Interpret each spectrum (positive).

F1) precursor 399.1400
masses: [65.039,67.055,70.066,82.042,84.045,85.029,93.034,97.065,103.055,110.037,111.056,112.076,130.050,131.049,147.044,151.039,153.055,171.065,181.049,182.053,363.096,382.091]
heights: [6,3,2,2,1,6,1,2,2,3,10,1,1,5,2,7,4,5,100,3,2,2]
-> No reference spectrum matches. Ranked ion formulas (unconfirmed): C17H23N2O9+ (score 0.72, explains 84%). If right, neutral C17H22N2O9, [M+H]+. If C17H23N2O9+: assigned ions: 181.049 C9H9O4+, 171.065 C8H11O4+, 151.039 C8H7O3+, 131.049 C9H7O+, 111.056 C5H7N2O+, 85.029 C4H5O2+, 65.039 C5H5+. CE 27.5.

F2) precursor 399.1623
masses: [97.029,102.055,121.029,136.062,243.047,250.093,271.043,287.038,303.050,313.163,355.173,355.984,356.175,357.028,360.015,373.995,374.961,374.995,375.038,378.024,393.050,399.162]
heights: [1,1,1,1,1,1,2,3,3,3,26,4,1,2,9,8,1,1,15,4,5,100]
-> Best ion formula, uncertain: C17H28NaO9+. CE 27.5.

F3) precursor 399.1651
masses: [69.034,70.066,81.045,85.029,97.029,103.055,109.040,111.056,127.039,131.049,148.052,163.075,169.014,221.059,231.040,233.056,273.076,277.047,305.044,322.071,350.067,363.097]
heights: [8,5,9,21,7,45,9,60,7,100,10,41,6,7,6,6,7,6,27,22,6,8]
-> Best ion formula, uncertain: C19H27O9+. Confidence 0.63. CE 27.5.
Peak assignments: 69.034: C4H5O+; 85.029: C4H5O2+; 97.029: C5H5O2+; 103.055: C8H7+; 127.039: C6H7O3+; 131.049: C9H7O+; 148.052: C9H8O2+•; 163.075: C10H11O2+; 169.014: C7H5O5+

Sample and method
Organism listed for the study: Scutellaria barbata
Acquired on: Q Exactive
Dataset: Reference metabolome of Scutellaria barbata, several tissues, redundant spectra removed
